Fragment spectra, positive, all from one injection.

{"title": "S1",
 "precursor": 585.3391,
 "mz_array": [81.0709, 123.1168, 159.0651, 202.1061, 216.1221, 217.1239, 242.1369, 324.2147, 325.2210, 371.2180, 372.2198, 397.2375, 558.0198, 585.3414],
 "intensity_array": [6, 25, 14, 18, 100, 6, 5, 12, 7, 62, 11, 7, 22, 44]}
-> By mass alone: 123.1168 C9H15+, 81.0709 C6H9+. RT = 5.1 min

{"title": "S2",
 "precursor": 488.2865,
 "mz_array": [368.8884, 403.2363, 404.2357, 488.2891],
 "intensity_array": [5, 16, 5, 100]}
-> Ion formula probably C25H38N5O5+. Estimated probability 0.53. RT = 5.2 min

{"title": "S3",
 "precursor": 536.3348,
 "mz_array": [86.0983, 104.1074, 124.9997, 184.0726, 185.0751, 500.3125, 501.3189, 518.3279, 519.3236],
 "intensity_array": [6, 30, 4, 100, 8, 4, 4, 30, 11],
 "assignment": ["", "C5H14NO+", "C2H6O4P+", "", "", "", "", "", ""]}
-> C26H51NO8P+; most likely C26H50NO8P as [M+H]+. No structure assigned. Class: Glycerophospholipids. Estimated probability 0.80. RT = 5.2 min

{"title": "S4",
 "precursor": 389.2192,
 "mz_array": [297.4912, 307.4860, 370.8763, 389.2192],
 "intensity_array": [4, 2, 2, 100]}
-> Ion formula probably C21H25N8+. A better scan would help confirm this. RT = 5.4 min

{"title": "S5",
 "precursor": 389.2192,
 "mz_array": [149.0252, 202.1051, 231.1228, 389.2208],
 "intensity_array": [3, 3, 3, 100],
 "assignment": ["", "", "C12H18NNaO2+•", "C23H30N2NaO2+ (precursor)"]}
-> Ion formula probably C23H30N2NaO2+. A better scan would help confirm this. Estimated probability 0.70. RT = 5.4 min

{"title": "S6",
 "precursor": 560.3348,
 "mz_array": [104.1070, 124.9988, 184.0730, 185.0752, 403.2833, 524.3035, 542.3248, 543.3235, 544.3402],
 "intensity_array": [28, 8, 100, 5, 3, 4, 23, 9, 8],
 "assignment": ["C5H14NO+", "", "", "", "", "", "C28H49NO7P+ loss of H2O", "", ""]}
-> Probably LPC 20:4;O, C28H50NO8P, as [M+H]+. Estimated probability 0.80. RT = 5.4 min

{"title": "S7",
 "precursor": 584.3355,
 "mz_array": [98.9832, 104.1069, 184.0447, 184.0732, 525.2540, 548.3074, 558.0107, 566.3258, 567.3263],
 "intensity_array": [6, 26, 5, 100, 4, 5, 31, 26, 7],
 "assignment": ["H4O4P+", "C5H14NO+", "", "", "", "", "", "C30H49NO7P+ loss of H2O", ""]}
-> C30H51NO8P+; most likely C30H50NO8P as [M+H]+. No structure assigned. Class: Glycerophospholipids. A better scan would help confirm this. Estimated probability 0.88. RT = 5.4 min

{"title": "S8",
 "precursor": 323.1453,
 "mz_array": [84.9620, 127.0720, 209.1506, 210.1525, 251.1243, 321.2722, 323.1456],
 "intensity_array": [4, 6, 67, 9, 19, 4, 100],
 "assignment": ["", "C5H12NaO2+", "C11H22NaO2+", "", "C12H20NaO4+ loss of C3H4O2", "", "C15H24NaO6+ (precursor)"]}
-> Ion formula probably C15H24NaO6+. A better scan would help confirm this. Estimated probability 0.81. RT = 5.4 min

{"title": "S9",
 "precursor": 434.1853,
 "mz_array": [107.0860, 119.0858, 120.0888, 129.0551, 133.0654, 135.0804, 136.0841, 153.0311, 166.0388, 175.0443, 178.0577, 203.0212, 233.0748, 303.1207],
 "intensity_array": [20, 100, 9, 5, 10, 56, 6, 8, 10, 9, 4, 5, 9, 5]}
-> By mass alone: 129.0551 C6H9O3+, 119.0858 C9H11+, 107.0860 C8H11+. RT = 5.7 min

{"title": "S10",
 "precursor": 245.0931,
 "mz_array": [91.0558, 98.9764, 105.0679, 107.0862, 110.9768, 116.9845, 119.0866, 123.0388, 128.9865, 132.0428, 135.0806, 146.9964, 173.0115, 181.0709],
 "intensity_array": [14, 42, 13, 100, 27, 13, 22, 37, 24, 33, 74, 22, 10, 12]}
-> By mass alone: 119.0866 C9H11+, 107.0862 C8H11+. RT = 5.7 min

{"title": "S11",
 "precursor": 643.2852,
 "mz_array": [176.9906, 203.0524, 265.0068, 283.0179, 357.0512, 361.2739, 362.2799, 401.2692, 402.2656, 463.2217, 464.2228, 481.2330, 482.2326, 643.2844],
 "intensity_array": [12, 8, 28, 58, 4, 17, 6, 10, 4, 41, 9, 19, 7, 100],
 "assignment": ["", "C6H12NaO6+", "", "C6H13NaO9P+", "", "", "", "C25H37O4+", "", "C23H37NaO6P+", "", "C23H39NaO7P+", "", "C29H49NaO12P+ (precursor)"]}
-> Tentatively the lipid LPI 20:4 (C29H49O12P, [M+Na]+). Estimated probability 0.57. RT = 6.1 min

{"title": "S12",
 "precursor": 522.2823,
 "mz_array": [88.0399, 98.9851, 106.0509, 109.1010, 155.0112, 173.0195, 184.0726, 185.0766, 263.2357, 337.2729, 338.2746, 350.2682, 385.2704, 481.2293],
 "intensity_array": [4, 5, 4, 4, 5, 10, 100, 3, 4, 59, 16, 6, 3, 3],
 "assignment": ["", "H4O4P+", "C3H8NO3+", "C8H13+", "C3H8O5P+", "", "", "", "C18H31O+", "C21H37O3+", "", "C21H36NO3+", "", ""]}
-> Tentatively the lipid LPS 18:2 (C24H44NO9P, [M+H]+). Estimated probability 0.65. RT = 6.1 min

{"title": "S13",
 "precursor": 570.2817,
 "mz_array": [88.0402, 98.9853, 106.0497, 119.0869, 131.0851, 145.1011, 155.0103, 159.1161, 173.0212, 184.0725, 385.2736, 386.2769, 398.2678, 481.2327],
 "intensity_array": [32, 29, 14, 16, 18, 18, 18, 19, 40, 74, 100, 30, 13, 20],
 "assignment": ["C3H6NO2+", "H4O4P+", "C3H8NO3+", "", "C10H11+", "C11H13+", "C3H8O5P+", "C12H15+", "C3H10O6P+", "", "", "", "", "C25H38O7P+ loss of C3H7NO2"]}
-> Probably LPS 22:6, C28H44NO9P, as [M+H]+. Estimated probability 0.81. RT = 6.1 min

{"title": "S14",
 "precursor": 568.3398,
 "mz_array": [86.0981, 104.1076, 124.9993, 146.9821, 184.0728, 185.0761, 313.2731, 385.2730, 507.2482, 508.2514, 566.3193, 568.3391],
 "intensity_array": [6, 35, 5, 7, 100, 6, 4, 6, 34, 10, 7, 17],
 "assignment": ["", "C5H14NO+", "C2H6O4P+", "", "", "", "C19H37O3+", "", "", "", "", "C30H51NO7P+ (precursor)"]}
-> Probably LPC 22:6, C30H50NO7P, as [M+H]+. Estimated probability 0.85. RT = 6.2 min

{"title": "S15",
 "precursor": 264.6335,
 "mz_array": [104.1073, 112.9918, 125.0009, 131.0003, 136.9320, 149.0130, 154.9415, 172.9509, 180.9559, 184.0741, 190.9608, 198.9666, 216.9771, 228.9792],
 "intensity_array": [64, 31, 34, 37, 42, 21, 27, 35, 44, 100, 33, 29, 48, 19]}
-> Likely inorganic or metal-containing ion. A better scan would help confirm this. Estimated probability 0.65. RT = 6.4 min

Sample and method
Sample origin: Mus musculus
Mass spectrometer: impact
Preparation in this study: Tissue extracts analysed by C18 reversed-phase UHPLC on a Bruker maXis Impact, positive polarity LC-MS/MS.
Sample: treatment: GBS colonization; material: uterus; method: C18 RP-UHPLC positive maXis Impact
MassIVE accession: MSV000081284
